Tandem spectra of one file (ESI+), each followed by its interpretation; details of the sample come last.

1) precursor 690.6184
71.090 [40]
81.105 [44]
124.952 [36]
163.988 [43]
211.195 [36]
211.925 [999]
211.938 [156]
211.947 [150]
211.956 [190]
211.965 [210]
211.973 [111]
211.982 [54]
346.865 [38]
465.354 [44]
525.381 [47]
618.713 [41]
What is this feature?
Likely inorganic or metal-containing ion. A better scan would help confirm this. (p = 0.78). Retention time: 593 s.

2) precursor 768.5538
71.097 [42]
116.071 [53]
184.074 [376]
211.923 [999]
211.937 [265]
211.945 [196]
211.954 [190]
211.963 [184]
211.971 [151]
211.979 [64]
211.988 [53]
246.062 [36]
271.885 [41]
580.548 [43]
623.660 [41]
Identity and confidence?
Fragment formulas: 184.074 C5H15NO4P+, 116.071 C5H10NO2+. Best ion formula, uncertain: C43H79NO8P+. Much of the strong signal is not assigned to this ion. Retention time: 600 s.

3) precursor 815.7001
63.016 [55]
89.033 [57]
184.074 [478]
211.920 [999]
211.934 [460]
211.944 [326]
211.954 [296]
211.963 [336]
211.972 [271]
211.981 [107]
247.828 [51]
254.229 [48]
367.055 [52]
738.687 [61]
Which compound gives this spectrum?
Ion formula C47H96N2O6P+; adduct and structure open. Much of the strong signal is not assigned to this ion. Retention time: 605 s.

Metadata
Source: Saccharomyces cerevisiae
Mass spectrometer: Q Exactive
This injection: method: LC-MS PRM, Q Exactive HF, C18 reverse phase; material: yeast lipid extract spiked with target lipid standards
Data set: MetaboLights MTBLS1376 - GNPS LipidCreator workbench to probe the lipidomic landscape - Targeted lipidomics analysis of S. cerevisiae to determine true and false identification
Tags: GNPS Metabolomics MetaboLights
